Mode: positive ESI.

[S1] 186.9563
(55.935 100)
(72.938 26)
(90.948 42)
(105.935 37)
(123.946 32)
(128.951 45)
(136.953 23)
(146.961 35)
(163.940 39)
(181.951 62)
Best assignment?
Likely inorganic or metal-containing ion. Eluted at 6.5 min.

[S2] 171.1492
(55.055 12) C4H7+
(69.070 6) C5H9+
(72.045 92) C3H6NO+ loss of C6H13N
(83.086 27) C6H11+ loss of C3H8N2O
(89.071 100) C3H9N2O+ loss of C6H10
(143.085 8)
(148.978 5)
(156.093 7)
(171.149 88) C9H19N2O+ precursor
Best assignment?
C9H19N2O+; most likely C9H18N2O as [M+H]+. No structure assigned. Eluted at 6.5 min.
Candidates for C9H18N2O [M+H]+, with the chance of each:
- 3-Cyclohexyl-1,1-dimethylurea, CN(C)C(=O)NC1CCCCC1 0.24
- not listed 0.76

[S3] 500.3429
(59.050 100) C3H7O+
(74.097 6)
(103.076 7) C5H11O2+
(117.055 51) C5H9O3+
(117.092 7) C6H13O2+
(131.070 23) C6H11O3+
(219.216 4)
Annotation?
C23H50NO10+; most likely C23H46O10 as [M+NH4]+. No structure assigned. Eluted at 6.5 min.
Candidates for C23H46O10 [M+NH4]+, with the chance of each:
- CC(O)COC(C)COC(C)COC(C)COC(C)COC(C)COC(C)COCC(=O)O (in silico) 0.14
- CC(CO)OCC(C)OCC(C)OCC(C)OCC(C)OCC(C)OCC(C)OCC(=O)O (in silico) 0.04
- not listed 0.82

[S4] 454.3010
(57.034 8) C3H5O+
(59.050 100) C3H7O+
(74.097 34)
(87.044 6) C4H7O2+
(97.065 8) C6H9O+
(103.076 19) C5H11O2+
(115.075 26) C6H11O2+
(117.091 6) C6H13O2+
(131.070 79) C6H11O3+
(219.025 17)
What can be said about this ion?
Best ion formula, uncertain: C21H44NO9+. Eluted at 6.6 min.

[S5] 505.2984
(74.097 12)
(180.857 6)
(433.280 26) C22H41O8+ loss of CH5NaO2
(447.293 27) C21H44NaO8+ loss of C2H2O2
(505.298 100) C23H46NaO10+ precursor
Best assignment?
C23H46NaO10+; most likely C23H46O10 as [M+Na]+. No structure assigned. A better scan would help confirm this. Eluted at 6.6 min.
Candidates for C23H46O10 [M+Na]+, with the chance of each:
- CCCCCCCOCCOCCOCCOCCOCCOCCOCCOCC(=O)O 0.25
- CCCCCCOCCOCCOCCOCCOCCOCCOCCOCCC(=O)O 0.23
- not listed 0.52

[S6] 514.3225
(59.050 49) C3H7O+
(73.029 100) C3H5O2+
(74.097 25)
(87.045 24) C4H7O2+
(89.060 8) C4H9O2+
(113.060 18) C6H9O2+
(117.055 18) C5H9O3+
(131.070 87) C6H11O3+
(387.690 6)
(511.845 7)
Best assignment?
Best ion formula, uncertain: C23H48NO11+. Eluted at 6.6 min.

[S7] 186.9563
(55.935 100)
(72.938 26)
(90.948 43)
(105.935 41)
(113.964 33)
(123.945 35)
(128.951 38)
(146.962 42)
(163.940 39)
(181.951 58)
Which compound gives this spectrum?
Likely inorganic or metal-containing ion. Eluted at 6.6 min.

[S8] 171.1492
(55.055 13) C4H7+
(69.070 10) C5H9+
(72.045 90) C3H6NO+ loss of C6H13N
(83.086 29) C6H11+ loss of C3H8N2O
(89.071 100) C3H9N2O+ loss of C6H10
(143.085 6)
(148.977 5)
(156.094 7)
(171.149 85) C9H19N2O+ precursor
Best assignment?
C9H19N2O+; most likely C9H18N2O as [M+H]+. No structure assigned. Eluted at 6.6 min.
Candidates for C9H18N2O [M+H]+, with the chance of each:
- 3-Cyclohexyl-1,1-dimethylurea, CN(C)C(=O)NC1CCCCC1 0.24
- not listed 0.76

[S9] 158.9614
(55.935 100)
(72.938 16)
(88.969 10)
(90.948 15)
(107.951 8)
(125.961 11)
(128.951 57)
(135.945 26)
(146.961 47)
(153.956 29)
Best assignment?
Likely inorganic or metal-containing ion. Eluted at 6.6 min.

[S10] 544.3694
(57.034 6) C3H5O+
(59.050 100) C3H7O+
(64.904 3)
(74.097 11)
(103.039 32) C4H7O3+
(117.055 43) C5H9O3+
(117.091 14) C6H13O2+
(303.340 4)
(352.410 3)
Best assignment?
Best ion formula, uncertain: C25H54NO11+. Eluted at 6.7 min.

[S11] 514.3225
(59.050 100) C3H7O+
(74.097 12)
(87.045 94) C4H7O2+
(89.060 4) C4H9O2+
(103.075 7) C5H11O2+
(117.055 66) C5H9O3+
(117.091 7) C6H13O2+
(131.070 19) C6H11O3+
(145.086 5) C7H13O3+
(221.029 9) C7H9O8+
Best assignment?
C23H48NO11+; most likely C23H44O11 as [M+NH4]+. No structure assigned. Eluted at 6.7 min.

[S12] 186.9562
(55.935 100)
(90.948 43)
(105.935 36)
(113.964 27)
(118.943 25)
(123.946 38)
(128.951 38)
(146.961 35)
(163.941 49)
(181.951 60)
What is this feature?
Likely inorganic or metal-containing ion. Eluted at 6.7 min.

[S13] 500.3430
(59.050 100) C3H7O+
(74.097 19)
(100.993 5)
(117.055 37) C5H9O3+
(117.091 15) C6H13O2+
(217.992 12)
(218.018 10)
(227.903 4)
(358.263 4)
Best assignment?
C23H50NO10+; most likely C23H46O10 as [M+NH4]+. No structure assigned. A better scan would help confirm this. Eluted at 6.7 min.
Candidates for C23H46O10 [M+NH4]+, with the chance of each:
- CC(O)COC(C)COC(C)COC(C)COC(C)COC(C)COC(C)COCC(=O)O (in silico) 0.10
- CC(CO)OCC(C)OCC(C)OCC(C)OCC(C)OCC(C)OCC(C)OCC(=O)O (in silico) 0.03
- not listed 0.87

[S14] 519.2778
(74.097 8)
(124.910 5)
(132.870 6)
(280.333 5)
(303.332 7)
(389.252 37) C18H38NaO7+
(406.654 5)
(447.258 88) C20H40NaO9+ loss of C3H4O2
(461.271 9)
(519.277 100) C23H44NaO11+ precursor
Identity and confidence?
Best ion formula, uncertain: C23H44NaO11+. Eluted at 6.7 min.

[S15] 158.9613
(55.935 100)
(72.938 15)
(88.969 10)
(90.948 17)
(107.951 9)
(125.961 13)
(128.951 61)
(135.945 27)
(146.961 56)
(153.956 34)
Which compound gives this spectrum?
Likely inorganic or metal-containing ion. Eluted at 6.8 min.

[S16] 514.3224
(59.050 100) C3H7O+
(103.076 17) C5H11O2+
(117.055 7) C5H9O3+
(117.091 5) C6H13O2+
(131.070 77) C6H11O3+
Annotation?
C23H48NO11+; most likely C23H44O11 as [M+NH4]+. No structure assigned. Eluted at 6.8 min.

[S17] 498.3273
(59.050 100) C3H7O+
(74.097 13)
(97.065 3)
(115.076 9) C6H11O2+
(117.055 77) C5H9O3+
(131.070 6) C6H11O3+
(219.106 11)
Best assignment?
Best ion formula, uncertain: C23H48NO10+. Eluted at 6.8 min.

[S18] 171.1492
(55.055 14) C4H7+
(72.045 95) C3H6NO+ loss of C6H13N
(83.086 25) C6H11+ loss of C3H8N2O
(89.071 100) C3H9N2O+ loss of C6H10
(143.086 5)
(148.977 6)
(156.093 6)
(171.149 88) C9H19N2O+ precursor
What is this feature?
C9H19N2O+; most likely C9H18N2O as [M+H]+. No structure assigned. Eluted at 6.8 min.
Candidates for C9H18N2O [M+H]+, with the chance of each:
- 3-Cyclohexyl-1,1-dimethylurea, CN(C)C(=O)NC1CCCCC1 0.24
- not listed 0.76

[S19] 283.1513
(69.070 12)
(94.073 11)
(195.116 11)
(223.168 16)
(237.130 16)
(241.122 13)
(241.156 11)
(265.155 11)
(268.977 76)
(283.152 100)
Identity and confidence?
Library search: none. No formula scored well. Small ions: 69.070 C5H9+. Eluted at 6.8 min.

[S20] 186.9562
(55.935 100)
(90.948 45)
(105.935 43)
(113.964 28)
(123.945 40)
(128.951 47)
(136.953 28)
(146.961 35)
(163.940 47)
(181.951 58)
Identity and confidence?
Likely inorganic or metal-containing ion. Eluted at 6.8 min.

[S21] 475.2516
(62.089 5)
(73.026 6)
(74.097 14)
(107.086 6) C8H11+
(147.116 6)
(219.160 22) C11H23O4+
(303.330 7)
(331.209 99) C15H32NaO6+
(403.230 100) C18H36NaO8+ loss of C3H4O2
(475.250 86) C21H40NaO10+ precursor
What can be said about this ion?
Best ion formula, uncertain: C21H40NaO10+. Eluted at 6.9 min.

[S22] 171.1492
(55.055 9) C4H7+
(72.045 86) C3H6NO+ loss of C6H13N
(83.086 25) C6H11+ loss of C3H8N2O
(89.071 100) C3H9N2O+ loss of C6H10
(143.086 6)
(148.977 5)
(156.093 5)
(171.149 81) C9H19N2O+ precursor
Annotation?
C9H19N2O+; most likely C9H18N2O as [M+H]+. No structure assigned. Eluted at 6.9 min.
Candidates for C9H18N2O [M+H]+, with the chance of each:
- 3-Cyclohexyl-1,1-dimethylurea, CN(C)C(=O)NC1CCCCC1 0.24
- not listed 0.76

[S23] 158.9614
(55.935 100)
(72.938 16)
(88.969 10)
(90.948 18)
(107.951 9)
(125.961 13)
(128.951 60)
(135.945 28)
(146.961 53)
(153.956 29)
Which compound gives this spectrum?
Likely inorganic or metal-containing ion. Eluted at 6.9 min.

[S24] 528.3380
(59.050 20) C3H7O+
(74.097 21)
(87.045 100) C4H7O2+
(103.039 8) C4H7O3+
(117.055 7) C5H9O3+
(127.075 6) C7H11O2+
(139.112 6) C9H15O+
(145.086 8) C7H13O3+
(157.122 6) C9H17O2+
(303.329 8)
What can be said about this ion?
Best ion formula, uncertain: C24H50NO11+. Eluted at 6.9 min.

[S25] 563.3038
(74.097 8)
(105.016 4)
(167.969 4)
(245.764 4)
(447.292 14) C21H44NaO8+
(491.278 4)
(505.298 43) C23H46NaO10+ loss of C2H2O2
(563.302 100) C25H48NaO12+ precursor
Which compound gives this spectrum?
C25H48NaO12+; most likely C25H48O12 as [M+Na]+. No structure assigned. This ion alone may not settle the call. Eluted at 6.9 min.

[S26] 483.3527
(57.034 7) C3H5O+
(59.050 100) C3H7O+
(74.097 4)
(117.091 16) C6H13O2+
(303.341 4)
What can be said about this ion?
Likely PPG (8), CC(O)COC(C)COC(C)COC(C)COC(C)COC(C)COC(C)COC(C)CO or a close isomer (C24H50O9, [M+H]+). Eluted at 7.0 min.
Candidates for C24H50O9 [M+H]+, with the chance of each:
- PPG (8), CC(O)COC(C)COC(C)COC(C)COC(C)COC(C)COC(C)COC(C)CO 0.43
- CC(O)COC(C)COC(C)COC(C)COCC(C)OCC(C)OCC(C)OCC(C)O 0.06
- not listed 0.51

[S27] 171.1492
(55.055 13) C4H7+
(69.070 3)
(72.045 88) C3H6NO+ loss of C6H13N
(83.086 27) C6H11+ loss of C3H8N2O
(89.071 100) C3H9N2O+ loss of C6H10
(143.086 6)
(148.977 7)
(156.093 6)
(171.149 89) C9H19N2O+ precursor
Annotation?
C9H19N2O+; most likely C9H18N2O as [M+H]+. No structure assigned. Eluted at 7.0 min.
Candidates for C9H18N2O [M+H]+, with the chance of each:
- 3-Cyclohexyl-1,1-dimethylurea, CN(C)C(=O)NC1CCCCC1 0.24
- not listed 0.76

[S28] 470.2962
(59.050 100) C3H7O+
(69.070 10) C5H9+
(74.097 33)
(103.076 26) C5H11O2+
(115.076 5) C6H11O2+
(127.013 5)
(128.126 5)
(131.070 77) C6H11O3+
(167.107 5) C10H15O2+
(278.252 5)
Annotation?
Best ion formula, uncertain: C21H44NO10+. Eluted at 7.0 min.

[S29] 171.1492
(55.055 10) C4H7+
(72.045 93) C3H6NO+ loss of C6H13N
(83.086 28) C6H11+ loss of C3H8N2O
(89.071 100) C3H9N2O+ loss of C6H10
(143.086 4)
(148.977 6)
(156.093 6)
(171.149 95) C9H19N2O+ precursor
What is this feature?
C9H19N2O+; most likely C9H18N2O as [M+H]+. No structure assigned. Eluted at 7.1 min.
Candidates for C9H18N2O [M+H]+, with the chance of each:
- 3-Cyclohexyl-1,1-dimethylurea, CN(C)C(=O)NC1CCCCC1 0.24
- not listed 0.76

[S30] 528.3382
(59.050 100) C3H7O+
(74.097 6)
(87.045 5) C4H7O2+
(101.060 4)
(103.076 17) C5H11O2+
(117.091 6) C6H13O2+
(131.070 77) C6H11O3+
(303.330 3)
Identity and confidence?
C24H50NO11+; most likely C24H46O11 as [M+NH4]+. No structure assigned. Eluted at 7.1 min.

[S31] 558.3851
(57.034 8) C3H5O+
(59.050 100) C3H7O+
(74.097 6)
(89.060 3)
(103.076 9) C5H11O2+
(117.055 40) C5H9O3+
(117.091 9) C6H13O2+
(131.070 37) C6H11O3+
(175.166 3)
(303.319 4)
Which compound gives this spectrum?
C26H56NO11+; most likely C26H52O11 as [M+NH4]+. No structure assigned. Eluted at 7.1 min.
Candidates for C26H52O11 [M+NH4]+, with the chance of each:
- CC(O)COC(C)COC(C)COC(C)COC(C)COC(C)COC(C)COC(C)COCC(=O)O (in silico) 0.11
- CC(CO)OCC(C)OCC(C)OCC(C)OCC(C)OCC(C)OCC(C)OCC(C)OCC(=O)O (in silico) 0.03
- not listed 0.86

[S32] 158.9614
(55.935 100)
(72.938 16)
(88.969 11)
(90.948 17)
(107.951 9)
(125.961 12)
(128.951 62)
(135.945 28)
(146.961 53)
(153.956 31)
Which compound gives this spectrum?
Likely inorganic or metal-containing ion. Eluted at 7.2 min.

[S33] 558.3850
(59.050 100) C3H7O+
(74.097 6)
(103.039 4)
(103.076 5) C5H11O2+
(117.055 54) C5H9O3+
(117.091 7) C6H13O2+
(131.070 18) C6H11O3+
What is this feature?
C26H56NO11+; most likely C26H52O11 as [M+NH4]+. No structure assigned. Eluted at 7.2 min.
Candidates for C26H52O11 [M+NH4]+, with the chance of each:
- CC(O)COC(C)COC(C)COC(C)COC(C)COC(C)COC(C)COC(C)COCC(=O)O (in silico) 0.11
- CC(CO)OCC(C)OCC(C)OCC(C)OCC(C)OCC(C)OCC(C)OCC(C)OCC(=O)O (in silico) 0.03
- not listed 0.86

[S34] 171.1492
(55.055 10) C4H7+
(69.071 3)
(72.045 94) C3H6NO+ loss of C6H13N
(83.086 24) C6H11+ loss of C3H8N2O
(89.071 100) C3H9N2O+ loss of C6H10
(143.086 5)
(148.977 6)
(156.093 6)
(171.149 82) C9H19N2O+ precursor
What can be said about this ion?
C9H19N2O+; most likely C9H18N2O as [M+H]+. No structure assigned. Eluted at 7.3 min.
Candidates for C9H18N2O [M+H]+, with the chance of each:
- 3-Cyclohexyl-1,1-dimethylurea, CN(C)C(=O)NC1CCCCC1 0.24
- not listed 0.76

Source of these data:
Source given for the study: environmental samples
MS platform: Q Exactive HF
Preparation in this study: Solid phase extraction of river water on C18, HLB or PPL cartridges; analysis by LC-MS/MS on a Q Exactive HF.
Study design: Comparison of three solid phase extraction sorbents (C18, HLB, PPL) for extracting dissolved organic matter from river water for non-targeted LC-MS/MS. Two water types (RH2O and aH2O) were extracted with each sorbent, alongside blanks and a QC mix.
Extract: PPL solid phase extraction
Material: river water dissolved organic matter
Study: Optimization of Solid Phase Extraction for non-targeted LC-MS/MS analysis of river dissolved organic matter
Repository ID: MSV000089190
